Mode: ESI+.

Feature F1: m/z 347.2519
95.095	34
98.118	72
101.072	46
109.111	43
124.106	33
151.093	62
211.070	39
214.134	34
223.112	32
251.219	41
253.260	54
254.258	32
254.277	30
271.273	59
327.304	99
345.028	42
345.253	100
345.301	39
Tentative composition C20H36NaO3+. Another ion of the same compound would help confirm this. Elutes at 453 s.

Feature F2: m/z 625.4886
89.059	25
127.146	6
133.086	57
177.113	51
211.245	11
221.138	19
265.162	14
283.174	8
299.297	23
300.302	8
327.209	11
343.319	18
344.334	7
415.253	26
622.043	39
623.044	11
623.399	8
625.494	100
Low-mass fragments fit 89.059 C4H9O2+. Possible markers: 89.059 (polyethylene glycol unit). Elutes at 460 s.

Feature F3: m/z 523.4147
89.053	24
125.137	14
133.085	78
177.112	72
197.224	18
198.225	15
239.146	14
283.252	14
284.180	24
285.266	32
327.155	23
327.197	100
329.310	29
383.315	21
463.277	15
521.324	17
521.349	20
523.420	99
Tentative composition C28H59O8+. A better scan would help confirm this. Some main peaks are unassigned, so the spectrum may be mixed. Elutes at 444 s.

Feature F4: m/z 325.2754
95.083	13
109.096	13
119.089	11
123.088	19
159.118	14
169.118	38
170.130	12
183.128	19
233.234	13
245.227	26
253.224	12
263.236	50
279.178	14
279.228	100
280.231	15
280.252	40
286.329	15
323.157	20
Ion formula C20H37O3+; adduct and structure open. A better scan would help confirm this. Some main peaks are unassigned, so the spectrum may be mixed. Elutes at 455 s.

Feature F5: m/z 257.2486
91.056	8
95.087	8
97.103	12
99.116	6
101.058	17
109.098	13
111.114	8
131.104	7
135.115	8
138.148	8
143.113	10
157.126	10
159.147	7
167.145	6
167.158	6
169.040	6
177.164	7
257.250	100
Low-mass fragments fit 99.116 C7H15+. Elutes at 455 s.

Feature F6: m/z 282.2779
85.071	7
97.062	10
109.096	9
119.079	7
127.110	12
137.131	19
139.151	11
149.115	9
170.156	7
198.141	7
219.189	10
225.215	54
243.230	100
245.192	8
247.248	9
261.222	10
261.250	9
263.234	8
Main product ions: 137.131 C10H17+, 127.110 C8H15O+. Tentative composition C18H36NO+. Some main peaks are unassigned, so the spectrum may be mixed. Elutes at 440 s.

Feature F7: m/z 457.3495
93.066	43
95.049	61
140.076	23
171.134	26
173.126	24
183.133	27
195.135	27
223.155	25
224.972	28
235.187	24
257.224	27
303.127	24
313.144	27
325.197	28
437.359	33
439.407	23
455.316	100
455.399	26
Tentative composition C24H50NaO6+. Another ion of the same compound would help confirm this. Elutes at 449 s.

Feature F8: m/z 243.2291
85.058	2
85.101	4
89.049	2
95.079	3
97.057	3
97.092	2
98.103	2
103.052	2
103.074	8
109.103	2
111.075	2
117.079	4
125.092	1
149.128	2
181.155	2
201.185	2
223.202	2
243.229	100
Not annotated. Elutes at 442 s.

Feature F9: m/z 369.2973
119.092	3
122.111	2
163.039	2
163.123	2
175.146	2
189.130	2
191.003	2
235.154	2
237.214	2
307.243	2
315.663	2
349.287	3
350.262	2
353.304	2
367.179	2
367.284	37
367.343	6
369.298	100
Tentative composition C22H41O4+. A better scan would help confirm this. Elutes at 449 s.

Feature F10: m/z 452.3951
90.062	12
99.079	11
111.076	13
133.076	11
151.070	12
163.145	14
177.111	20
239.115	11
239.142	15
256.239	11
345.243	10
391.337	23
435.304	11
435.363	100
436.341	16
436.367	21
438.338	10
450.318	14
Ion formula C24H54NO6+; adduct and structure open. A better scan would help confirm this. Elutes at 447 s.

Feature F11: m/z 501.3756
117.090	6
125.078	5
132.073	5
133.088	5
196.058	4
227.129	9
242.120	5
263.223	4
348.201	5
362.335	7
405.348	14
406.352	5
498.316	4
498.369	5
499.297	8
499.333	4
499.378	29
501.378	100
Tentative composition C26H54NaO7+. Another ion of the same compound would help confirm this. Elutes at 447 s.

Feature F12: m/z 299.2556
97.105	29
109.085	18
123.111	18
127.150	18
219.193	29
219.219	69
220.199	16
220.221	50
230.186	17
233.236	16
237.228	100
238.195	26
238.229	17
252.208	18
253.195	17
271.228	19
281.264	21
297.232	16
Tentative composition C18H35O3+. A better scan would help confirm this. Some main peaks are unassigned, so the spectrum may be mixed. Elutes at 440 s.

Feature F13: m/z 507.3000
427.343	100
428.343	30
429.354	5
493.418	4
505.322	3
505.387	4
Candidate ion formulas, none certain: C25H49O6P2+, score 0.10. Mass differences fit SO3 to 427.343. Elutes at 453 s.

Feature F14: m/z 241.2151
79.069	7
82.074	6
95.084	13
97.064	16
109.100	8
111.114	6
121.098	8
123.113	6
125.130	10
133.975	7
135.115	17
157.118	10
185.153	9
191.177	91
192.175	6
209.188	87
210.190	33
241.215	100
Ion formula C15H29O2+; adduct and structure open. A better scan would help confirm this. Elutes at 456 s.

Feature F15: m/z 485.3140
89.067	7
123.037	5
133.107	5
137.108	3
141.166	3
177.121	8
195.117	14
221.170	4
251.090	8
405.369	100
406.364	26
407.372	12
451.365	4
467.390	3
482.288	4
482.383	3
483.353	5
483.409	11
Ion formula C23H49O8S+; adduct and structure open. A better scan would help confirm this. Some main peaks are unassigned, so the spectrum may be mixed. Elutes at 451 s.

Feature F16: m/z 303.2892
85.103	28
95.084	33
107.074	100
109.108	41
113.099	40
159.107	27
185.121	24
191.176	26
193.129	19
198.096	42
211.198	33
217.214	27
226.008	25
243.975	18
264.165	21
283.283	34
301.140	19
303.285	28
Ion formula C18H39O3+; adduct and structure open. A better scan would help confirm this. Some main peaks are unassigned, so the spectrum may be mixed. Elutes at 450 s.

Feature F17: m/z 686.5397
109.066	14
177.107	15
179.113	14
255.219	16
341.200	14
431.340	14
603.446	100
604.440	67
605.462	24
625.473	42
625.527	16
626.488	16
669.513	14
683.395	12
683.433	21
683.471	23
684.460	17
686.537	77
Tentative composition C35H76NO11+. A better scan would help confirm this. Elutes at 460 s.

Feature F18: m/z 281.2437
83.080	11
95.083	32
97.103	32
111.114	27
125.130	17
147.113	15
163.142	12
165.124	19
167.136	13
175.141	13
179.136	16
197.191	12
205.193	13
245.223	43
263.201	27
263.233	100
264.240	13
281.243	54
Candidate ion formulas, none certain: C16H34NaO2+, score 0.10. Mass differences fit H2O to 263.233, 2 H2O to 245.223. Elutes at 444 s.

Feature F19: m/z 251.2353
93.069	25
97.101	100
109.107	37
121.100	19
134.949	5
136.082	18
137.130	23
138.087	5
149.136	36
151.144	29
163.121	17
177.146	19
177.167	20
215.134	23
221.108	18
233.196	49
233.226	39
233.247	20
Mass differences fit H2O to 233.226. Low-mass fragments fit 97.101 C7H13+. Elutes at 454 s.

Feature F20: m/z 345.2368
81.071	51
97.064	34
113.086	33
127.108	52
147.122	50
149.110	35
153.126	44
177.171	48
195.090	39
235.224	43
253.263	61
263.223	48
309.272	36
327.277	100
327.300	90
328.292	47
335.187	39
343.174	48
Tentative composition C20H34NaO3+. Another ion of the same compound would help confirm this. Elutes at 441 s.

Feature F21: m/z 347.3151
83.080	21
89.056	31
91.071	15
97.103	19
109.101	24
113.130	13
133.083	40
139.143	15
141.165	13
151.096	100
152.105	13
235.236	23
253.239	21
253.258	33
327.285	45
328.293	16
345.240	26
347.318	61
Peaks explained: 151.096 C6H15O4+, 109.101 C8H13+. Likely formula C20H42O4 ([M+H]+, ion C20H43O4+). Some main peaks are unassigned, so the spectrum may be mixed. Elutes at 448 s.

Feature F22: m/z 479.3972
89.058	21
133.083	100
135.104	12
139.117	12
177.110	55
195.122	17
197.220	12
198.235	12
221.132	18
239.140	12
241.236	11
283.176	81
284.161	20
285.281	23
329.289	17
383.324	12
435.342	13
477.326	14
Tentative composition C26H55O7+. A better scan would help confirm this. Elutes at 445 s.

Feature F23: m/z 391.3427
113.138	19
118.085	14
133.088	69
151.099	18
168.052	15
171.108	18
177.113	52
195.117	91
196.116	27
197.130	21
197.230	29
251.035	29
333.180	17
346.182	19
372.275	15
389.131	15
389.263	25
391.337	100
Low-mass fragments fit 118.085 C5H12NO2+. Elutes at 448 s.

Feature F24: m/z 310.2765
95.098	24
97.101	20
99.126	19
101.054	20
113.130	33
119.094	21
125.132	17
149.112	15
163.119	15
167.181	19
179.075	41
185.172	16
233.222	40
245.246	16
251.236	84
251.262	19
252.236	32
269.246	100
Low-mass fragments fit 125.132 C9H17+, 97.101 C7H13+. Elutes at 453 s.

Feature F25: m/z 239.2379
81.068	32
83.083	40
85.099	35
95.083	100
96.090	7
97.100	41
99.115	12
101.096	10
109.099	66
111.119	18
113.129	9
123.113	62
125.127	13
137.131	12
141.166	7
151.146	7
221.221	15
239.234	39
Ion formula C16H31O+; adduct and structure open. A better scan would help confirm this. Some main peaks are unassigned, so the spectrum may be mixed. Elutes at 461 s.

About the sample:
Organism: Homo sapiens
MS platform: maXis
Preparation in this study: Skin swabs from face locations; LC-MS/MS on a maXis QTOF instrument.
Time: end of washout, week 4
Material: facial skin swab
Treatment: no cleanser (washout, water only)
Title: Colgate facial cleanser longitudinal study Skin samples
